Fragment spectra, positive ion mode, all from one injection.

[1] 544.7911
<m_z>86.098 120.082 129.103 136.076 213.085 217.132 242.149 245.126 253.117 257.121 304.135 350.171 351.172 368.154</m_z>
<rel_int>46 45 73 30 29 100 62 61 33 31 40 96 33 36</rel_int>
By mass alone: 120.082 C8H10N+, 86.098 C5H12N+. Often a marker: 120.082 (phenylalanine immonium), 86.098 (leucine or isoleucine immonium); isomers are possible. No confident formula. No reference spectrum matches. Retention time: 3.7 min.

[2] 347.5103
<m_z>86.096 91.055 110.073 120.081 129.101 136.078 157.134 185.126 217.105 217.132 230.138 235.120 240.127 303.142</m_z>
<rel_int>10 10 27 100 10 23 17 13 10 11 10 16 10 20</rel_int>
By mass alone: 120.081 C8H10N+, 91.055 C7H7+, 86.096 C5H12N+. Often a marker: 120.081 (phenylalanine immonium); isomers are possible. No confident formula. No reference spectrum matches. Retention time: 3.7 min.

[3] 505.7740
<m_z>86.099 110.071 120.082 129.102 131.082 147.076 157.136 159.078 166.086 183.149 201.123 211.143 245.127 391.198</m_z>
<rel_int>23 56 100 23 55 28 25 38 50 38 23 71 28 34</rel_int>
By mass alone: 147.076 C5H11N2O3+, 120.082 C8H10N+. Often a marker: 120.082 (phenylalanine immonium); isomers are possible. No confident formula. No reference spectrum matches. Retention time: 3.7 min.

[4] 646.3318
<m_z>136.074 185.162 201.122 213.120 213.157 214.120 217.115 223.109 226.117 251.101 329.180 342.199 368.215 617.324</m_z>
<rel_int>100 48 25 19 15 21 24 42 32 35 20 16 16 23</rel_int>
No confident formula. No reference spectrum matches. Retention time: 3.6 min.

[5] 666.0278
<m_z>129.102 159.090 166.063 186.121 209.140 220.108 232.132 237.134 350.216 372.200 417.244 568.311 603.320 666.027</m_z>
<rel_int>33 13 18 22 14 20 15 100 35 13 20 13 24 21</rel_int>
No confident formula. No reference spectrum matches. Retention time: 3.9 min.

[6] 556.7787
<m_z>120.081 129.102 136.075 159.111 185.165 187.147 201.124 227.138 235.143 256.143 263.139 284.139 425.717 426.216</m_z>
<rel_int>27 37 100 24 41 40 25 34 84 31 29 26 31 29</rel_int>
By mass alone: 120.081 C8H10N+. Often a marker: 120.081 (phenylalanine immonium); isomers are possible. No confident formula. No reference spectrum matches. Retention time: 3.7 min.

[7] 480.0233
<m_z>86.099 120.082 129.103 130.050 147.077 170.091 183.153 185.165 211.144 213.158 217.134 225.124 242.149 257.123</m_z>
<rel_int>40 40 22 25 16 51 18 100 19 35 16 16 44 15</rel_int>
By mass alone: 130.050 C5H8NO3+, 129.103 C6H13N2O+, 120.082 C8H10N+. Often a marker: 120.082 (phenylalanine immonium); isomers are possible. No confident formula. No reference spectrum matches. Retention time: 3.7 min.

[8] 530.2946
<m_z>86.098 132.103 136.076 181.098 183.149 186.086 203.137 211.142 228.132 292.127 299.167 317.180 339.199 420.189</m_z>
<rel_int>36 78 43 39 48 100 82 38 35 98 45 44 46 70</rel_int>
Tentative composition C27H40N5O6+. This spectrum alone may not be enough to confirm it. (p = 0.51). Retention time: 3.9 min.
Assigned peaks: 420.189: C19H26N5O6+; 339.199: C25H25N+•; 317.180: C22H23NO+•; 299.167: C19H23O3+; 292.127: C9H18N5O6+; 228.132: C5H18N5O5+; 211.142: C9H17N5O+•; 183.149: C10H19N2O+; 181.098: C9H13N2O2+; 136.076: C8H10NO+; 132.103: C6H14NO2+

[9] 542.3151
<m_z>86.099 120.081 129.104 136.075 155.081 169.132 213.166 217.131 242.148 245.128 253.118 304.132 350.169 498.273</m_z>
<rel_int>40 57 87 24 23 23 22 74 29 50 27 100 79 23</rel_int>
By mass alone: 129.104 C6H13N2O+, 120.081 C8H10N+. Often a marker: 120.081 (phenylalanine immonium); isomers are possible. No confident formula. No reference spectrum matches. Retention time: 3.7 min.

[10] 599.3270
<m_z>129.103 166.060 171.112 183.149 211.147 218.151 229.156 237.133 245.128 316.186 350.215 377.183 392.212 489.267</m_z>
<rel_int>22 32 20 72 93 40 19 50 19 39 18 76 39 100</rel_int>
By mass alone: 129.103 C6H13N2O+. No confident formula. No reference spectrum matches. Retention time: 3.9 min.

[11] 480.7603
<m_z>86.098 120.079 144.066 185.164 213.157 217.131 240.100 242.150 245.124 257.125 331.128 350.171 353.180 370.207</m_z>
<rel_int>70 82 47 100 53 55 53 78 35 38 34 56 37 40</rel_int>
By mass alone: 144.066 C6H10NO3+. No confident formula. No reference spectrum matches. Retention time: 3.7 min.

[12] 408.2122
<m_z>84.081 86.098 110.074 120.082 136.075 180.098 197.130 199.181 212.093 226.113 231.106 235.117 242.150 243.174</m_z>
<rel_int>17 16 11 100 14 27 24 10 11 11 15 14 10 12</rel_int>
Likely formula C20H29N3O6 ([M+H]+, ion C20H30N3O6+). (p = 0.80). Retention time: 3.8 min.
Chance of each structure for C20H29N3O6 [M+H]+: Phe-Glu-Ile, CCC(C)C(NC(=O)C(CCC(=O)O)NC(=O)C(N)Cc1ccccc1)C(=O)O 10%; Phe-Glu-Leu, CC(C)CC(NC(=O)C(CCC(=O)O)NC(=O)C(N)Cc1ccccc1)C(=O)O 9%; Glu-Phe-Leu, CC(C)CC(NC(=O)C(Cc1ccccc1)NC(=O)C(N)CCC(=O)O)C(=O)O 8%; Phe-Leu-Glu, CC(C)CC(NC(=O)C(N)Cc1ccccc1)C(=O)NC(CCC(=O)O)C(=O)O 7%; Phe-Ile-Glu, CCC(C)C(NC(=O)C(N)Cc1ccccc1)C(=O)NC(CCC(=O)O)C(=O)O 4%; other 62%
Assigned peaks: 243.174: C17H23O+; 242.150: C11H20N3O3+; 231.106: C17H13N+•; 212.093: C10H14NO4+; 199.181: C11H23N2O+; 197.130: C10H17N2O2+; 180.098: C5H14N3O4+; 136.075: C8H10NO+; 120.082: C8H10N+; 84.081: C5H10N+

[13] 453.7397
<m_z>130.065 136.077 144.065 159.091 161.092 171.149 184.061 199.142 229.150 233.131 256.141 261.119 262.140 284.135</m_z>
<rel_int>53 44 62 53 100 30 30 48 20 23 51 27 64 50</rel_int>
By mass alone: 161.092 C6H13N2O3+, 144.065 C6H10NO3+, 136.077 C8H10NO+, 130.065 C9H8N+. Often a marker: 136.077 (tyrosine immonium), 130.065 (indole methylene); isomers are possible. No confident formula. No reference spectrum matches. Retention time: 4.0 min.

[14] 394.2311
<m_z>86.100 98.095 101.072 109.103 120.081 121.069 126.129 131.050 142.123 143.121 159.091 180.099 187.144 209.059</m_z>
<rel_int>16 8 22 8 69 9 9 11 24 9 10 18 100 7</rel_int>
Tentative composition C20H32N3O5+. (p = 0.59). Retention time: 4.0 min.
Chance of each structure for C20H31N3O5 [M+H]+: COC(=O)C(Cc1ccccc1)NC(=O)C(CC(C)C)NC(=O)C(N)C(C)O (in silico) 6%; CCC(C)C(NC(=O)C(N)C(C)O)C(=O)NC(Cc1ccccc1)C(=O)OC (in silico) 4%; other 90%
Assigned peaks: 209.059: C14H9O2+; 187.144: C9H19N2O2+; 180.099: C5H14N3O4+; 159.091: C10H11N2+; 142.123: C8H16NO+; 131.050: C9H7O+; 120.081: C8H10N+; 101.072: C4H9N2O+

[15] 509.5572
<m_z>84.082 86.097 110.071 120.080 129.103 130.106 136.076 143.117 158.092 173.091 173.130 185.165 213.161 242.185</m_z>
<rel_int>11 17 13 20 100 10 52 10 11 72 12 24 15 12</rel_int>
By mass alone: 86.097 C5H12N+. Often a marker: 86.097 (leucine or isoleucine immonium); isomers are possible. No confident formula. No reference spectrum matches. Retention time: 3.6 min.

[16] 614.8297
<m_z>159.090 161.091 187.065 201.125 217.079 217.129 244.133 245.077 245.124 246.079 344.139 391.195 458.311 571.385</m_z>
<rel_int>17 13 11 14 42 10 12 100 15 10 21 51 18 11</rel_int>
By mass alone: 161.091 C6H13N2O3+. No confident formula. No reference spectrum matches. Retention time: 4.0 min.

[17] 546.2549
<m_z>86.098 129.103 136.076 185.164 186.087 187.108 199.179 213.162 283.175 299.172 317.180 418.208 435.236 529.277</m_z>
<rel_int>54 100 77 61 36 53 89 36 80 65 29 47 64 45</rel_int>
By mass alone: 86.098 C5H12N+. Often a marker: 86.098 (leucine or isoleucine immonium); isomers are possible. No confident formula. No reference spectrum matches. Retention time: 3.5 min.

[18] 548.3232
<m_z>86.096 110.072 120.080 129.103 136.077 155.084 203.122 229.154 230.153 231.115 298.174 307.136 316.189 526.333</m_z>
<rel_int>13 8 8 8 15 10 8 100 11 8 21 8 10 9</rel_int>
By mass alone: 136.077 C8H10NO+, 129.103 C6H13N2O+, 86.096 C5H12N+. Often a marker: 136.077 (tyrosine immonium); isomers are possible. No confident formula. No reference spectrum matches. Retention time: 4.0 min.

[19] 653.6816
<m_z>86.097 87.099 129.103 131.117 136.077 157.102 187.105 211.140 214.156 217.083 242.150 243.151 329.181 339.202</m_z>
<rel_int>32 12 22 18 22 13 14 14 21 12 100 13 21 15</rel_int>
By mass alone: 157.102 C12H13+, 136.077 C8H10NO+, 129.103 C6H13N2O+, 86.097 C5H12N+. Often a marker: 136.077 (tyrosine immonium), 86.097 (leucine or isoleucine immonium); isomers are possible. No confident formula. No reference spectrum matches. Retention time: 3.5 min.

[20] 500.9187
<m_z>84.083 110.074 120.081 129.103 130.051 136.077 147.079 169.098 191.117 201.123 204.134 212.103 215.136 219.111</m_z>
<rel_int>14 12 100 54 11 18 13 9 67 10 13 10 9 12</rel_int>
By mass alone: 136.077 C8H10NO+, 129.103 C6H13N2O+, 120.081 C8H10N+. Often a marker: 136.077 (tyrosine immonium), 120.081 (phenylalanine immonium); isomers are possible. No confident formula. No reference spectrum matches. Retention time: 3.5 min.

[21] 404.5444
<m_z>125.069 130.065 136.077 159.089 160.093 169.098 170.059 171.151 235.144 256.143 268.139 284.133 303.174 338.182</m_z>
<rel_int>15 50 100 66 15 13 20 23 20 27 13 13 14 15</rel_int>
By mass alone: 171.151 C9H19N2O+, 136.077 C8H10NO+, 130.065 C9H8N+. Often a marker: 136.077 (tyrosine immonium), 130.065 (indole methylene); isomers are possible. No confident formula. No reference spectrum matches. Retention time: 3.8 min.

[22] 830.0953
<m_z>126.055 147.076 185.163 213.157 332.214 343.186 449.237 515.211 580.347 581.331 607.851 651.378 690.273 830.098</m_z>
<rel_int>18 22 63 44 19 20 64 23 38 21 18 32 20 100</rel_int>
By mass alone: 147.076 C5H11N2O3+. No confident formula. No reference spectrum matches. Retention time: 3.5 min.

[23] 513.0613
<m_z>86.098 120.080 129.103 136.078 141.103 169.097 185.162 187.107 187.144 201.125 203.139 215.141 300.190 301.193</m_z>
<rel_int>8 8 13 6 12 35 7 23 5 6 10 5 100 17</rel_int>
By mass alone: 141.103 C7H13N2O+, 129.103 C6H13N2O+. No confident formula. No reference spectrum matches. Retention time: 3.6 min.

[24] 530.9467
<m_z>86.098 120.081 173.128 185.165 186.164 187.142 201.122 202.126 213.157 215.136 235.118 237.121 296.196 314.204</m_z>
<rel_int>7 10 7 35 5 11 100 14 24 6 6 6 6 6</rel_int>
By mass alone: 120.081 C8H10N+, 86.098 C5H12N+. No confident formula. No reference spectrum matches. Retention time: 3.6 min.

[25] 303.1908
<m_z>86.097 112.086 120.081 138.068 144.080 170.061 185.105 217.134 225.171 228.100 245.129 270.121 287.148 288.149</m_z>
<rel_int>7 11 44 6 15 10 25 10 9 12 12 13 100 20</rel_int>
By mass alone: 120.081 C8H10N+, 86.097 C5H12N+. Often a marker: 120.081 (phenylalanine immonium); isomers are possible. No confident formula. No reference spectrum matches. Retention time: 3.7 min.

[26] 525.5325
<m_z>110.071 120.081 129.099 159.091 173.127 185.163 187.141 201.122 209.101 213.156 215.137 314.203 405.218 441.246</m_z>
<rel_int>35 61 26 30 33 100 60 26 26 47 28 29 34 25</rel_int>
By mass alone: 120.081 C8H10N+. Often a marker: 120.081 (phenylalanine immonium); isomers are possible. No confident formula. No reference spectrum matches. Retention time: 3.8 min.

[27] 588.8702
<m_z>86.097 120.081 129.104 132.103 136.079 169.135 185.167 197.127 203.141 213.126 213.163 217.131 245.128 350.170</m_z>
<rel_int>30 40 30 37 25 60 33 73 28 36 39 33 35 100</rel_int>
By mass alone: 169.135 C9H17N2O+, 132.103 C6H14NO2+, 129.104 C6H13N2O+, 120.081 C8H10N+, 86.097 C5H12N+. Often a marker: 120.081 (phenylalanine immonium), 86.097 (leucine or isoleucine immonium); isomers are possible. No confident formula. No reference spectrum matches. Retention time: 3.6 min.

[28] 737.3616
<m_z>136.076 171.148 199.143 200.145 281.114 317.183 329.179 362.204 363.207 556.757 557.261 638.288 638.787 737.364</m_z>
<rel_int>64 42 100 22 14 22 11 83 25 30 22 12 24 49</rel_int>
Tentative composition C36H54KN6O8+. This ion alone may not settle the call. (p = 0.81). Retention time: 4.1 min.
Assigned peaks: 737.364: C36H54KN6O8+ (precursor); 136.076: C8H10NO+

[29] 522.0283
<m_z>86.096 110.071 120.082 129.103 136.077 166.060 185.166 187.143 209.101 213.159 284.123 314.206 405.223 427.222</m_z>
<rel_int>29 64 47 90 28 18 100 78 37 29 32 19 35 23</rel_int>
By mass alone: 129.103 C6H13N2O+, 120.082 C8H10N+, 86.096 C5H12N+. Often a marker: 120.082 (phenylalanine immonium), 86.096 (leucine or isoleucine immonium); isomers are possible. No confident formula. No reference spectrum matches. Retention time: 3.6 min.

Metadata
Organism: Mus musculus
Acquired on: maXis 4G
Preparation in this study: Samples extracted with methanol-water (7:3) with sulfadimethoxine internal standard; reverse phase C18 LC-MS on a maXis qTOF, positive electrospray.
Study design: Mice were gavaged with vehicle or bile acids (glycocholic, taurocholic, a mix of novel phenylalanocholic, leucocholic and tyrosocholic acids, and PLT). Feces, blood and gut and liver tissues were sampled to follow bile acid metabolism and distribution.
Sample metadata: treatment: glycocholic acid gavage; extract: methanol-water (7:3); material: stomach
Dataset: Bile acids gavage experiment
